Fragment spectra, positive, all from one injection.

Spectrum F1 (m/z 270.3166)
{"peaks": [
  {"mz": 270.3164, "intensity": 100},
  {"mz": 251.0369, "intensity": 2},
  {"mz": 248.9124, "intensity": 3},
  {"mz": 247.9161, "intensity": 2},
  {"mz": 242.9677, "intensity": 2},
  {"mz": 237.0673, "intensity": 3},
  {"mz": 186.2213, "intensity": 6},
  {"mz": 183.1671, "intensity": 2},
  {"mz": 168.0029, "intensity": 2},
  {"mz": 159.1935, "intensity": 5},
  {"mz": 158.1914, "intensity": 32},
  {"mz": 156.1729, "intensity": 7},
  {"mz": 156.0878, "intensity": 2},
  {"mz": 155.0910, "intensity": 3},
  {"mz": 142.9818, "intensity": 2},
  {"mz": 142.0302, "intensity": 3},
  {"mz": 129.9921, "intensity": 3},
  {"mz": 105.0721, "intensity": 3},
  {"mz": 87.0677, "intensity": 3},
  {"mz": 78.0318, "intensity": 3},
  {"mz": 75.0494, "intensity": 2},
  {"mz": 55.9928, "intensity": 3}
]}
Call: Ion formula probably C18H40N+. It comes off at 371 s.
Peak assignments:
270.3164 C18H40N+ precursor
186.2213 C12H28N+ loss of C6H12
158.1914 C10H24N+
156.1729 C10H22N+

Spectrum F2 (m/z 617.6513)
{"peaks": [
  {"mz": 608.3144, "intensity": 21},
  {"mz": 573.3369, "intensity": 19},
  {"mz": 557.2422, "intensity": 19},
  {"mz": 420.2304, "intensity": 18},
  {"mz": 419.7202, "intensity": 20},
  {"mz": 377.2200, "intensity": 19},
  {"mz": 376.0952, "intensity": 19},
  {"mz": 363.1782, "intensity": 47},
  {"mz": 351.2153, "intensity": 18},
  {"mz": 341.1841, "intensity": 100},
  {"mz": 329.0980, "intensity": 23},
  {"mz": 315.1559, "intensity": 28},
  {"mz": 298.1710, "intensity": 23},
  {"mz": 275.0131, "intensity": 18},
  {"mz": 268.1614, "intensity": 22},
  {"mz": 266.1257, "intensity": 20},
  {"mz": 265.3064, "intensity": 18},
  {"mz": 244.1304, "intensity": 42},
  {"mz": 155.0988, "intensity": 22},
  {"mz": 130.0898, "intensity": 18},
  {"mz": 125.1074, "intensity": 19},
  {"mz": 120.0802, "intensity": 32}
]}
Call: No formula scored well. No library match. It comes off at 384 s.

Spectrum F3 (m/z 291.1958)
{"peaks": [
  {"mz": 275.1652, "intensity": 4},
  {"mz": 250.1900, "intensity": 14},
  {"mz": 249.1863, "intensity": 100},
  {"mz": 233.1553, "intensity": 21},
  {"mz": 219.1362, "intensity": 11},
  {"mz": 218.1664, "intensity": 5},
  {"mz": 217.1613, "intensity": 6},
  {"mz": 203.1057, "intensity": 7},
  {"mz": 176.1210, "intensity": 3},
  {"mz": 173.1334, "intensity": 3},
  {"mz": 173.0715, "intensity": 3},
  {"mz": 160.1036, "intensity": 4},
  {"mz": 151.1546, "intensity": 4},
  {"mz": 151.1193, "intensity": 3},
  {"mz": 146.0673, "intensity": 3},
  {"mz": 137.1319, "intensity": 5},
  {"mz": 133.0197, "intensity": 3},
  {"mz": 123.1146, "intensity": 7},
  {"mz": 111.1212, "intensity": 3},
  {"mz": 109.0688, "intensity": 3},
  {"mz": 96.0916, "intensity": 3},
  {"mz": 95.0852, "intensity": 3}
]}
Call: Ion formula probably C18H27O3+. It comes off at 389 s.
Peak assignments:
249.1863 C16H25O2+ loss of C2H2O
233.1553 C15H21O2+ loss of C3H6O
219.1362 C14H19O2+ loss of C4H8O
217.1613 C15H21O+ loss of C3H6O2
203.1057 C13H15O2+ loss of C5H12O
137.1319 C10H17+

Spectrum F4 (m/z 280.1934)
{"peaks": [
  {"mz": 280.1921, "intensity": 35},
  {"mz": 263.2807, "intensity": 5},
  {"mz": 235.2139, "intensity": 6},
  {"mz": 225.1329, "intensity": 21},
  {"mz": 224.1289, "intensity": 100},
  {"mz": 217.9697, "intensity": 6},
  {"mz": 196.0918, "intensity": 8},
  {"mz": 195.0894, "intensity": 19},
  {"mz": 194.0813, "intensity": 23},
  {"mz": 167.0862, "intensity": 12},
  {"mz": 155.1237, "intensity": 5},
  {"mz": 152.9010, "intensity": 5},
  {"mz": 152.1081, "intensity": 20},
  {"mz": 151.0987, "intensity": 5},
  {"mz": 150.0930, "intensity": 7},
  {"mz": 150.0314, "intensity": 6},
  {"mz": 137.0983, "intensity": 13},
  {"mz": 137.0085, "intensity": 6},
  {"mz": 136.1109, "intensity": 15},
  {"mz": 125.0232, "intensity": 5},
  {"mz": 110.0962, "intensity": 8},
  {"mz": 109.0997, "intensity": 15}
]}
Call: Ion formula probably C16H26NO3+. It comes off at 399 s.
Peak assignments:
280.1921 C16H26NO3+ precursor
224.1289 C12H18NO3+ loss of C4H8
194.0813 C10H12NO3+ loss of C6H14
167.0862 C13H11+
152.1081 C9H14NO+
150.0930 C9H12NO+
136.1109 C9H14N+
125.0232 C6H5O3+
110.0962 C7H12N+
109.0997 C8H13+

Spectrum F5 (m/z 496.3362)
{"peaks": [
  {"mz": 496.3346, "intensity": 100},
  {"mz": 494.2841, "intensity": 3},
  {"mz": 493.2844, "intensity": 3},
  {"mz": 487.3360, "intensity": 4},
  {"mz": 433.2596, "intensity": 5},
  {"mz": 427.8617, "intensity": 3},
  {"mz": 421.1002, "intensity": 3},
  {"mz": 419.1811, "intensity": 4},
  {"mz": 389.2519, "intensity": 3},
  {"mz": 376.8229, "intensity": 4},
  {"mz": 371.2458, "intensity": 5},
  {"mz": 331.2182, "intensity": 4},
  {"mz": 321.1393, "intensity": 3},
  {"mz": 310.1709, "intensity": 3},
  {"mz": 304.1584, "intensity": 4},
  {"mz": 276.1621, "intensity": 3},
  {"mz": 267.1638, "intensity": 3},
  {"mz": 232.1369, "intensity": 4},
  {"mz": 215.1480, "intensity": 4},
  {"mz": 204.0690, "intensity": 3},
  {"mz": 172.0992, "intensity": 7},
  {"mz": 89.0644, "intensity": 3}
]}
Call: Ion formula probably C24H51NO7P+. This scan alone may not settle the call. It comes off at 440 s.

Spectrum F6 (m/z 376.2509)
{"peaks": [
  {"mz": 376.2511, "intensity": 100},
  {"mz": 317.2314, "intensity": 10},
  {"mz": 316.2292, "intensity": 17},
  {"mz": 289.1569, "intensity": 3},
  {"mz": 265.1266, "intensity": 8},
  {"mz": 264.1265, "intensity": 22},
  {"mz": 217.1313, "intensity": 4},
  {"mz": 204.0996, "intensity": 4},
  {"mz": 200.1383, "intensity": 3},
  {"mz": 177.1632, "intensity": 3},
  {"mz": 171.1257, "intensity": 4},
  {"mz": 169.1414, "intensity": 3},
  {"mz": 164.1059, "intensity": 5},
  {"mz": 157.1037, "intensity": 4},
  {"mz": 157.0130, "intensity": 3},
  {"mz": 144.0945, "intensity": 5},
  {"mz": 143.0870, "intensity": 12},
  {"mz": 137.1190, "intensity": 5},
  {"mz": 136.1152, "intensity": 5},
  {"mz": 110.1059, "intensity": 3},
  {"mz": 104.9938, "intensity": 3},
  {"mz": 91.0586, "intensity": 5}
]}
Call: Ion formula probably C22H34NO4+. This scan alone may not settle the call. It comes off at 459 s.
Peak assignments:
376.2511 C22H34NO4+ precursor
316.2292 C20H30NO2+ loss of C2H4O2
177.1632 C13H21+
164.1059 C10H14NO+
143.0870 C11H11+

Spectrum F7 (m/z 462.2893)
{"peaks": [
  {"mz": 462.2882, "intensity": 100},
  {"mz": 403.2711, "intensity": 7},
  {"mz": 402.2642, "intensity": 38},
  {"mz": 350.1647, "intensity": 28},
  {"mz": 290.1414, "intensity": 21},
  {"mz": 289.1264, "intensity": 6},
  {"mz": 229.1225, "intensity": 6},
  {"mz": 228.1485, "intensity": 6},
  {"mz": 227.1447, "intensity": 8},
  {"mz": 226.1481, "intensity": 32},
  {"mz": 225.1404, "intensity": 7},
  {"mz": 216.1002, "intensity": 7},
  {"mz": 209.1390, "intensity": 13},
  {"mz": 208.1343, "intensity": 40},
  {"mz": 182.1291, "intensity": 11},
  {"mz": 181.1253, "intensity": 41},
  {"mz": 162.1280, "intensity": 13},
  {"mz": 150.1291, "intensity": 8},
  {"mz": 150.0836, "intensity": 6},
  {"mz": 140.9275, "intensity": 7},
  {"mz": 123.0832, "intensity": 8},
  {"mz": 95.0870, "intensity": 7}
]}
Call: Small ions: 150.1291 C10H16N+, 95.0870 C7H11+. No formula scored well. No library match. It comes off at 459 s.

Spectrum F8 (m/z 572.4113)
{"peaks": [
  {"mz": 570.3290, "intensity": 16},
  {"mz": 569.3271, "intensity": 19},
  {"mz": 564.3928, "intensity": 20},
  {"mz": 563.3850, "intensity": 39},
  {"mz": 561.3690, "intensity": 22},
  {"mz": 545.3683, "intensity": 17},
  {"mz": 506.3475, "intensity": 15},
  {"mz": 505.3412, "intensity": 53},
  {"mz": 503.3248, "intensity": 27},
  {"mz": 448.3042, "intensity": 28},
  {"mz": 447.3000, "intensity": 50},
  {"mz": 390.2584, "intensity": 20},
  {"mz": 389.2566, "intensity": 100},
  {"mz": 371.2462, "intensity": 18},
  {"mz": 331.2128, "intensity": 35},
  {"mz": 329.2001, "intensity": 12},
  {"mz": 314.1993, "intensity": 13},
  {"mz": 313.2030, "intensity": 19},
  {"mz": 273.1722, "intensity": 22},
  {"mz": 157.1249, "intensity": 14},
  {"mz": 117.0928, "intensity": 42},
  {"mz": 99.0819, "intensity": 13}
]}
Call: Small ions: 117.0928 C6H13O2+. Tentative formulas, best first: C31H58NO8+, score 0.08. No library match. It comes off at 486 s.

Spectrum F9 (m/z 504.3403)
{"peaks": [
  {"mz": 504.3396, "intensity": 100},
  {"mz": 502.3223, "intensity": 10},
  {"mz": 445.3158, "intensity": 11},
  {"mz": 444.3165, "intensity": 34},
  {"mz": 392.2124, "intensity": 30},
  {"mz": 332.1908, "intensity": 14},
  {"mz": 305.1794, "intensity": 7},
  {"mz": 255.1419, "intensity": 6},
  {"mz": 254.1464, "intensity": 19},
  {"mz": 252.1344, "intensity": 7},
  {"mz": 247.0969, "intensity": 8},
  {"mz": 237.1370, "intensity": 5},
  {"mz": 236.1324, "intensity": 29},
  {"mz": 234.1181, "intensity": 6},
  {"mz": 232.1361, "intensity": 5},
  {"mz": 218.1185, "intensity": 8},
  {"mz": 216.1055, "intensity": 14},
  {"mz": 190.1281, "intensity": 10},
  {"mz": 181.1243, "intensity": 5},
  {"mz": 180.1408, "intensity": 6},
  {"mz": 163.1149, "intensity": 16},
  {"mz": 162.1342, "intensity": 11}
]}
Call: Mass differences fit C2H4O2 to 444.3165. No formula scored well. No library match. It comes off at 512 s.

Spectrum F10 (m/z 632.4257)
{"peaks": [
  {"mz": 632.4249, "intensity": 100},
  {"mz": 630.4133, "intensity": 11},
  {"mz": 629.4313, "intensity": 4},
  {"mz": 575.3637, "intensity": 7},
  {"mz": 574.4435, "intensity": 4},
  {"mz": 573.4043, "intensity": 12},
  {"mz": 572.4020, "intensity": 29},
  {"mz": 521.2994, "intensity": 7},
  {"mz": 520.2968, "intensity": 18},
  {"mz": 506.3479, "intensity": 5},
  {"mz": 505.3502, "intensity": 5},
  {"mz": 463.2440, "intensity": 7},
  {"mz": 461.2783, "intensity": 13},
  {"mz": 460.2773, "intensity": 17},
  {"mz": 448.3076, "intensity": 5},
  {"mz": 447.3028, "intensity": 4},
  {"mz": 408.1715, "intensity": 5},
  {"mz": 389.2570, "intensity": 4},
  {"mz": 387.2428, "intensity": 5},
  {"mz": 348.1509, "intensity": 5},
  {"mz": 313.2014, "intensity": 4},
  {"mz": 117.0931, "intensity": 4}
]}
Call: Mass differences fit C2H4O2 to 572.4020. No formula scored well. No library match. It comes off at 522 s.

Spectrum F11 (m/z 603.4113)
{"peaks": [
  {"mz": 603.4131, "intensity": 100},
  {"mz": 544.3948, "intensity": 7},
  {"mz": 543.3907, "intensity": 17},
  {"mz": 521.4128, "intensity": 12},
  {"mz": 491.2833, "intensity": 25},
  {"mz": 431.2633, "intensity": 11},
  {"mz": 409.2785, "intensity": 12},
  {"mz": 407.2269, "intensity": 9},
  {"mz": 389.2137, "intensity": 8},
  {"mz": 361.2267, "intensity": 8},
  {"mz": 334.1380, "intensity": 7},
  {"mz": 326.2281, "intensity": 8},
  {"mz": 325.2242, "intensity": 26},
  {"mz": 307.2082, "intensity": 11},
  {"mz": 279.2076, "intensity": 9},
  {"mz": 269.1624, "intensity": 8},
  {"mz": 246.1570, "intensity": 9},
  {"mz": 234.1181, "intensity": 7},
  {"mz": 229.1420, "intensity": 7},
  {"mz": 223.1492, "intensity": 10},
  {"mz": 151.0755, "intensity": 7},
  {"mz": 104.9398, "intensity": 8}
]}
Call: Mass differences fit C2H4O2 to 543.3907. No formula scored well. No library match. It comes off at 525 s.

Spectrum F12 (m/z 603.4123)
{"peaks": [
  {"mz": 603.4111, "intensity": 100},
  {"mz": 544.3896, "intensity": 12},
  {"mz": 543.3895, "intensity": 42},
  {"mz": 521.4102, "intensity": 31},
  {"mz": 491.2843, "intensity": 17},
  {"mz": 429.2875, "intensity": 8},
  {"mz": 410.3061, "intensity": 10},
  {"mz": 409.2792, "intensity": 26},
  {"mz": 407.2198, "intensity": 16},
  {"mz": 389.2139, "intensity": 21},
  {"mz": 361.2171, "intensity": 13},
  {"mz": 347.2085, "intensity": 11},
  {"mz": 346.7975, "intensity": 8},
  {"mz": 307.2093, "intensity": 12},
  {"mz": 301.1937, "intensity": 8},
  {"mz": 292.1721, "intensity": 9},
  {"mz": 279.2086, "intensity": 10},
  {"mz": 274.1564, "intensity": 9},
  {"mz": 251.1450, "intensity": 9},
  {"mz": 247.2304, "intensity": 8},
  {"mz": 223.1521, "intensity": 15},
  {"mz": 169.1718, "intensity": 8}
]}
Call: Mass differences fit C2H4O2 to 543.3895. Small ions: 169.1718 C10H21N2+. No formula scored well. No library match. It comes off at 527 s.

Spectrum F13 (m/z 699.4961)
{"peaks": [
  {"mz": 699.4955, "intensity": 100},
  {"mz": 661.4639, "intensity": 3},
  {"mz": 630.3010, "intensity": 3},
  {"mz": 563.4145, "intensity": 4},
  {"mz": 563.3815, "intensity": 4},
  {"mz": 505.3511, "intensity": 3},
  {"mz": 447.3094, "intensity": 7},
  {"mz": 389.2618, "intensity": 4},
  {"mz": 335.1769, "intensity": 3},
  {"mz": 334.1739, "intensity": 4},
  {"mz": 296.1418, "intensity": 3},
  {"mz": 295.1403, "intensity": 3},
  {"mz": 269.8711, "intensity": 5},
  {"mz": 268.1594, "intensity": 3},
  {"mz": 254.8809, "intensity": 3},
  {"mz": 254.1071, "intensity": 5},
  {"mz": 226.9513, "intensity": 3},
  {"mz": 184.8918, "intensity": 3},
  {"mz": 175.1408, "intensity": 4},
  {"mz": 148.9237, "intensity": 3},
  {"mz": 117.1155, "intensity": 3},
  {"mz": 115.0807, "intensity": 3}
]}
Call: Ion formula probably C39H72O8P+. Another ion of the same compound would help confirm this. It comes off at 539 s.

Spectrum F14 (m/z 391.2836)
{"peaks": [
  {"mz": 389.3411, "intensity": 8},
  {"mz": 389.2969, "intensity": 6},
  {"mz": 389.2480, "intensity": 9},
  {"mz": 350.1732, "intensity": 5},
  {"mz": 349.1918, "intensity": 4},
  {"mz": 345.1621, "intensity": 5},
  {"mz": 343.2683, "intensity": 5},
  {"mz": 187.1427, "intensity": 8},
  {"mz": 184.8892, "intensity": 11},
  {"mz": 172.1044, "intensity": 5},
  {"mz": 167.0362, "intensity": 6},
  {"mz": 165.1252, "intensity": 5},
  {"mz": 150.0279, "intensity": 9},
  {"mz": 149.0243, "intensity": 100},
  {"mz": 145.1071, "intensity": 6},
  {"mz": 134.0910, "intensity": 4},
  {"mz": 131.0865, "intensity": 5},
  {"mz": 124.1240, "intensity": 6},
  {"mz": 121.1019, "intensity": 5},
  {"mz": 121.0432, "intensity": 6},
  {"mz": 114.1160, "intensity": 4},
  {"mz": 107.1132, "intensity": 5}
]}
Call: Tentatively Dioctyl Phthalate, CCCCCCCCOC(=O)c1ccccc1C(=O)OCCCCCCCC or a related isomer (C24H38O4, [M+H]+). It comes off at 577 s.
Peak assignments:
149.0243 C8H5O3+
131.0865 C10H11+
121.1019 C9H13+

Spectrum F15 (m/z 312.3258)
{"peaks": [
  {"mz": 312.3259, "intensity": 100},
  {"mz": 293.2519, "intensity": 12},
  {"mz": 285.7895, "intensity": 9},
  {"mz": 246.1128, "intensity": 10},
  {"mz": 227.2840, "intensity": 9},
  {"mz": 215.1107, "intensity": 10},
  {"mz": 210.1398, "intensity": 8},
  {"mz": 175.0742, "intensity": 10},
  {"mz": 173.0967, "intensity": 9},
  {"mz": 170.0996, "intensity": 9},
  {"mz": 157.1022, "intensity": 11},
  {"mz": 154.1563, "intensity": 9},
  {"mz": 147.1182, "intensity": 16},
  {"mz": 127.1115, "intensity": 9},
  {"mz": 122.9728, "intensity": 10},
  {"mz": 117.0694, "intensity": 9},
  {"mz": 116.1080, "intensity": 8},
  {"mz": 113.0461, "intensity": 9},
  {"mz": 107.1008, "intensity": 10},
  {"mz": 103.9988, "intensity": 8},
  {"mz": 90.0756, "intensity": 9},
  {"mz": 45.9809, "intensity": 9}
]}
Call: Ion formula probably C20H42NO+. This scan alone may not settle the call. It comes off at 583 s.

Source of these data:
Source given for the study: environmental samples
Mass spectrometer: maXis
Preparation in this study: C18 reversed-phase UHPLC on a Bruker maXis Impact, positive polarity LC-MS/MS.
Material: bacterial isolate
Setting: cave
Study: Cave Bacteria Metabolic Profiling
Accession: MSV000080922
